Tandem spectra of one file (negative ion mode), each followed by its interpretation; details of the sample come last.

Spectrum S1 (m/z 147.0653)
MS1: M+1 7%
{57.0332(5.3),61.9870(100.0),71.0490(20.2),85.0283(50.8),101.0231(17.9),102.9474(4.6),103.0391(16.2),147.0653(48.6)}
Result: Ion formula C6H11O4-; adduct and structure open. Retention time: 4.0 min. CE 30.
Fragment ions: 57.0332 C3H5O-; 71.0490 C4H7O-; 85.0283 C4H5O2-; 101.0231 C4H5O3-; 103.0391 C4H7O3-; 147.0653 C6H11O4- precursor

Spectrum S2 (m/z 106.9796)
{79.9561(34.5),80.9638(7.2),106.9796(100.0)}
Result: Reads as inorganic or metal-containing ion. Retention time: 4.0 min. CE 30.

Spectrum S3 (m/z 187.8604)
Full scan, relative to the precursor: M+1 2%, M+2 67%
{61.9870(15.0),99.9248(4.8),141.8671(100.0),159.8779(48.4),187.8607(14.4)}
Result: Reads as inorganic or metal-containing ion. Retention time: 4.1 min. CE 30.

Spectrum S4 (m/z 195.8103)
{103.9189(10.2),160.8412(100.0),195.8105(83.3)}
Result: Reads as inorganic or metal-containing ion. Retention time: 4.0 min. CE 30.

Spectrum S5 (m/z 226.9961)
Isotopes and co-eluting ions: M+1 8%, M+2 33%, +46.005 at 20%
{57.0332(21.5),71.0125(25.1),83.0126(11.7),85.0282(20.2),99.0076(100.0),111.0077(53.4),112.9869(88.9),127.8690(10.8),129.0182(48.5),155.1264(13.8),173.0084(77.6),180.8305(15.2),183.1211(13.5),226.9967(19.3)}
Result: Likely formula C6H9ClO7 ([M-H]-, ion C6H8ClO7-). Retention time: 4.0 min. CE 30.
Possible structures (probability): O=C1OC(C(O)CO)C2(O)OC12O as [M+Cl]-: 0.08; 5-[(1S)-1,2-dihydroxyethyl]-4-hydroperoxyoxolane-2,3-dione, O=C1OC(C(O)CO)C(OO)C1=O as [M+Cl]-: 0.07; 5-[(1S)-1,2-dihydroxyethyl]-3,3-dihydroxyoxolane-2,4-dione, O=C1OC(C(O)CO)C(=O)C1(O)O as [M+Cl]-: 0.06; O=C(O)C(O)C(O)C(Cl)C(O)C(=O)O as [M-H]- (in silico): 0.04; other: 0.75
Fragment ions: 57.0332 C3H5O-; 71.0125 C3H3O2-; 83.0126 C4H3O2-; 85.0282 C4H5O2-; 99.0076 C4H3O3-; 111.0077 C5H3O3-; 112.9869 C4HO4-; 129.0182 C5H5O4-; 173.0084 C6H5O6-; 226.9967 C6H8ClO7- precursor

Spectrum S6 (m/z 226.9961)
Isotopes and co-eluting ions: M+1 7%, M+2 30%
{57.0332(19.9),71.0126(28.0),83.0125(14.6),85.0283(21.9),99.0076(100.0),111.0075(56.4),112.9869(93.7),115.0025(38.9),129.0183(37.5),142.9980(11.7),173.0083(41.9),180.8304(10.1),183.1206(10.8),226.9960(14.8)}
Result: Likely formula C6H9ClO7 ([M-H]-, ion C6H8ClO7-). Retention time: 4.1 min. CE 30.
Possible structures (probability): O=C1OC(C(O)CO)C2(O)OC12O as [M+Cl]-: 0.08; 5-[(1S)-1,2-dihydroxyethyl]-4-hydroperoxyoxolane-2,3-dione, O=C1OC(C(O)CO)C(OO)C1=O as [M+Cl]-: 0.07; 5-[(1S)-1,2-dihydroxyethyl]-3,3-dihydroxyoxolane-2,4-dione, O=C1OC(C(O)CO)C(=O)C1(O)O as [M+Cl]-: 0.06; O=C(O)C(O)C(O)C(Cl)C(O)C(=O)O as [M-H]- (in silico): 0.04; other: 0.75
Fragment ions: 57.0332 C3H5O-; 71.0126 C3H3O2-; 83.0125 C4H3O2-; 85.0283 C4H5O2-; 99.0076 C4H3O3-; 111.0075 C5H3O3-; 112.9869 C4HO4-; 115.0025 C4H3O4-; 129.0183 C5H5O4-; 142.9980 C5H3O5-; 173.0083 C6H5O6-; 226.9960 C6H8ClO7- precursor

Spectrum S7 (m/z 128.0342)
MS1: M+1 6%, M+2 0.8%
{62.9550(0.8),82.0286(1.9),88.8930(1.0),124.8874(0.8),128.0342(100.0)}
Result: Ion formula C5H6NO3-; adduct and structure open. This scan alone may not settle the call. Retention time: 4.2 min. CE 30.

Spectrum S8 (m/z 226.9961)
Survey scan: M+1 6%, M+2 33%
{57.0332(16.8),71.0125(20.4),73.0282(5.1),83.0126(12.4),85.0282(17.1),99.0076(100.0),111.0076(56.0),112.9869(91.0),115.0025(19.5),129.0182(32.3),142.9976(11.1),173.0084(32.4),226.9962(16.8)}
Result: Likely formula C6H9ClO7 ([M-H]-, ion C6H8ClO7-). Retention time: 4.2 min. CE 30.
Possible structures (probability): O=C1OC(C(O)CO)C2(O)OC12O as [M+Cl]-: 0.08; 5-[(1S)-1,2-dihydroxyethyl]-4-hydroperoxyoxolane-2,3-dione, O=C1OC(C(O)CO)C(OO)C1=O as [M+Cl]-: 0.07; 5-[(1S)-1,2-dihydroxyethyl]-3,3-dihydroxyoxolane-2,4-dione, O=C1OC(C(O)CO)C(=O)C1(O)O as [M+Cl]-: 0.06; O=C(O)C(O)C(O)C(Cl)C(O)C(=O)O as [M-H]- (in silico): 0.04; other: 0.75
Fragment ions: 57.0332 C3H5O-; 71.0125 C3H3O2-; 73.0282 C3H5O2-; 83.0126 C4H3O2-; 85.0282 C4H5O2-; 99.0076 C4H3O3-; 111.0076 C5H3O3-; 112.9869 C4HO4-; 115.0025 C4H3O4-; 129.0182 C5H5O4-; 142.9976 C5H3O5-; 173.0084 C6H5O6-; 226.9962 C6H8ClO7- precursor

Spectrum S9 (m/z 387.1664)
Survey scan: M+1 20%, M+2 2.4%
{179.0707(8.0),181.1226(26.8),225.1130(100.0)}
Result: Likely formula C18H28O9 ([M-H]-, ion C18H27O9-). Retention time: 4.1 min. CE 30.

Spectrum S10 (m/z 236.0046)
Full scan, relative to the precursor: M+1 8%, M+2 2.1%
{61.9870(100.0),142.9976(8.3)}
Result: Formula candidates: C6H6NO9- 0.63; C7H10NO4S2- 0.37. Retention time: 4.2 min. CE 30.

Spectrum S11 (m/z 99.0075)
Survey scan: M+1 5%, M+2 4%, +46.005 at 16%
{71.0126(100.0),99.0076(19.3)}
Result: Neutral losses: CO to 71.0126. By mass alone: 71.0126 C3H3O2-. Retention time: 4.2 min. CE 30.

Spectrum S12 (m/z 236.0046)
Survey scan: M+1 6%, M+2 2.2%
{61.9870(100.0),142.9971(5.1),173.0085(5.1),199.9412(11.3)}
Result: Formula candidates: C6H6NO9- 0.70; C7H10NO4S2- 0.29. By mass alone: 142.9971 C5H3O5-. Retention time: 4.0 min. CE 30.

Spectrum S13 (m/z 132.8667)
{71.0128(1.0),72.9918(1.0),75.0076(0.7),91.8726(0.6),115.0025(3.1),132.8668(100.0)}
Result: Unassigned. Retention time: 4.0 min. CE 30.

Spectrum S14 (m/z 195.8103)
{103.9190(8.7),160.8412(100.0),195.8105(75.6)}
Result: Reads as inorganic or metal-containing ion. Retention time: 4.0 min. CE 30.

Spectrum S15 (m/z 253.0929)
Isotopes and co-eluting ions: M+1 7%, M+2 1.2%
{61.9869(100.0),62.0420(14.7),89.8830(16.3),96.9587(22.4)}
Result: Ion formula probably C9H17O8-. This scan alone may not settle the call. Some main peaks are unassigned, so the spectrum may be mixed. Retention time: 4.1 min. CE 30.

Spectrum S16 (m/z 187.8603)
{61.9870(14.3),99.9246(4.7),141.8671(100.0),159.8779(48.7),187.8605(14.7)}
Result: Reads as inorganic or metal-containing ion. Retention time: 4.0 min. CE 30.

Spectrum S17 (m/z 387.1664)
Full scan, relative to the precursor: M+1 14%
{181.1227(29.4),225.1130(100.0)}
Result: Likely formula C18H28O9 ([M-H]-, ion C18H27O9-). Retention time: 4.0 min. CE 30.

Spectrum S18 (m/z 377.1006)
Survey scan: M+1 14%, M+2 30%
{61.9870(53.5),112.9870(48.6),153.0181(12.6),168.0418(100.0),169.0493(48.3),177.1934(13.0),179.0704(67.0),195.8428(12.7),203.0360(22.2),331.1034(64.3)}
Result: Ion formula probably C16H22ClO8-. Retention time: 4.1 min. CE 30.
Fragment ions: 112.9870 C4HO4-; 153.0181 C7H5O4-; 169.0493 C8H9O4-; 179.0704 C10H11O3-

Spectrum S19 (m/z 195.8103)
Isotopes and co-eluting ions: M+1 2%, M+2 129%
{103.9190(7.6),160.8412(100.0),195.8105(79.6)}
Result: Reads as inorganic or metal-containing ion. Retention time: 4.1 min. CE 30.

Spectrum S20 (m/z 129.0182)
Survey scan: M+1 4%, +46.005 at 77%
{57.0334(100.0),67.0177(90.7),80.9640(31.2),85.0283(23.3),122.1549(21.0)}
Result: Ion formula probably C5H5O4-. Retention time: 4.1 min. CE 30.
Fragment ions: 57.0334 C3H5O-; 67.0177 C4H3O-; 85.0283 C4H5O2-

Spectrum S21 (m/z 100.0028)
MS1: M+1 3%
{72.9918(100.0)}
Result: Neutral losses: HCN to 72.9918. By mass alone: 72.9918 C2HO3-. Retention time: 4.1 min. CE 30.

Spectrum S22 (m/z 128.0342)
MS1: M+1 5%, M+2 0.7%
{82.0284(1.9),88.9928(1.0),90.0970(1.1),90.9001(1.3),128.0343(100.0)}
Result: Ion formula C5H6NO3-; adduct and structure open. This scan alone may not settle the call. Retention time: 4.1 min. CE 30.

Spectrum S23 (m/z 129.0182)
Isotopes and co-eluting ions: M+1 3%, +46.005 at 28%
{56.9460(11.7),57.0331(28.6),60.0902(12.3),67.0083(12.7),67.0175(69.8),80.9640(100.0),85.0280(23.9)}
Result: Ion formula C5H5O4-; adduct and structure open. Retention time: 4.0 min. CE 30.

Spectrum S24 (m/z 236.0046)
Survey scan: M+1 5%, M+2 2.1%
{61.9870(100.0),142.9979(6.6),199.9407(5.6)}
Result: Formula candidates: C6H6NO9- 0.69; C7H10NO4S2- 0.31. Retention time: 4.1 min. CE 30.

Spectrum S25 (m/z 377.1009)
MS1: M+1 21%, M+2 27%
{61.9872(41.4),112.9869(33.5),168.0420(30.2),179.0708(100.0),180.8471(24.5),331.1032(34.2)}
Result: Ion formula probably C16H22ClO8-. Retention time: 4.2 min. CE 30.
Fragment ions: 112.9869 C4HO4-; 179.0708 C10H11O3-

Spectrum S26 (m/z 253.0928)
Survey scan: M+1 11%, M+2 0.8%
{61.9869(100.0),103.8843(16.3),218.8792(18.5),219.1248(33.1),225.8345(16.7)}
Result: Ion formula probably C9H17O8-. This scan alone may not settle the call. Some main peaks are unassigned, so the spectrum may be mixed. Retention time: 4.0 min. CE 30.

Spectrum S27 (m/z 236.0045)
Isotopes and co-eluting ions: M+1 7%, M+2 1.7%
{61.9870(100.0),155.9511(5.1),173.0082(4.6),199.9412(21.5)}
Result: Formula candidates: C6H6NO9- 0.85; C7H10NO4S2- 0.15. Retention time: 4.0 min. CE 30.

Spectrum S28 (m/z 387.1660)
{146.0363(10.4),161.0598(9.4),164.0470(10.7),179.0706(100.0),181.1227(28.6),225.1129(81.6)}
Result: Likely formula C18H28O9 ([M-H]-, ion C18H27O9-). This scan alone may not settle the call. The spectrum may be mixed. Retention time: 4.2 min. CE 30.
Fragment ions: 161.0598 C10H9O2-; 179.0706 C10H11O3-; 181.1227 C11H17O2-; 225.1129 C12H17O4-

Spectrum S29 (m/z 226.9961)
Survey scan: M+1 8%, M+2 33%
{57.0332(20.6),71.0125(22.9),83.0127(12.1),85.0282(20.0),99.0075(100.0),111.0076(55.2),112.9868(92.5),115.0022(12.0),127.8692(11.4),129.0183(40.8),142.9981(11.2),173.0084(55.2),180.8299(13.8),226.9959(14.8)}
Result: Likely formula C6H9ClO7 ([M-H]-, ion C6H8ClO7-). Retention time: 4.0 min. CE 30.
Possible structures (probability): O=C1OC(C(O)CO)C2(O)OC12O as [M+Cl]-: 0.08; 5-[(1S)-1,2-dihydroxyethyl]-4-hydroperoxyoxolane-2,3-dione, O=C1OC(C(O)CO)C(OO)C1=O as [M+Cl]-: 0.07; 5-[(1S)-1,2-dihydroxyethyl]-3,3-dihydroxyoxolane-2,4-dione, O=C1OC(C(O)CO)C(=O)C1(O)O as [M+Cl]-: 0.06; O=C(O)C(O)C(O)C(Cl)C(O)C(=O)O as [M-H]- (in silico): 0.04; other: 0.75
Fragment ions: 57.0332 C3H5O-; 71.0125 C3H3O2-; 83.0127 C4H3O2-; 85.0282 C4H5O2-; 99.0075 C4H3O3-; 111.0076 C5H3O3-; 112.9868 C4HO4-; 115.0022 C4H3O4-; 129.0183 C5H5O4-; 142.9981 C5H3O5-; 173.0084 C6H5O6-; 226.9959 C6H8ClO7- precursor

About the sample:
Sample origin: Arabidopsis thaliana
MS platform: Thermo Q Exactive HF hybrid Orbitrap
Preparation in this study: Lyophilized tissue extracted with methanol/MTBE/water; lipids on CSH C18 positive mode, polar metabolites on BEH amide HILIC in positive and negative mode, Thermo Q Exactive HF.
Method: HILIC amide, negative mode
Material: plant tissue
Project: Arabidopsis Nit1 knockout metabolomics
